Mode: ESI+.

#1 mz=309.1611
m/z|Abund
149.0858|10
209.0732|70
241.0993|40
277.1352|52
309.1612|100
Mass differences fit CH4O to 277.1352, C5H8 to 241.0993. Formula candidates: C18H26ClO2+ (89% of fragment height). Observed at 3.0 min.

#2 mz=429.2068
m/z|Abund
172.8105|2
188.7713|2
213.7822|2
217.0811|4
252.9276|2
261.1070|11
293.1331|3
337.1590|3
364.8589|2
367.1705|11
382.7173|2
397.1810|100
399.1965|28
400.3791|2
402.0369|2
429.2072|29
Mass differences fit CH2O to 399.1965, CH4O to 397.1810. Observed at 3.4 min.

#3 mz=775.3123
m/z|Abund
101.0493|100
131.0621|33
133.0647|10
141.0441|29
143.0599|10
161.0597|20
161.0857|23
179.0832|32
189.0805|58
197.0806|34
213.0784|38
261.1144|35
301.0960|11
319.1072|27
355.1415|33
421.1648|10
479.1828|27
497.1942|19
By mass alone: 143.0599 C9H7N2+, 141.0441 C9H5N2+. Observed at 3.5 min.

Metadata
Organism: Methylobacter tundripaludum
Acquired on: Q-Exactive
Preparation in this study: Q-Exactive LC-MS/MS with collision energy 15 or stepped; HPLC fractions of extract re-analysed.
Sample: treatment: 15N-labelled nitrogen source; genotype: wild type
Dataset: Methylobacter Natural Product Discovery
MassIVE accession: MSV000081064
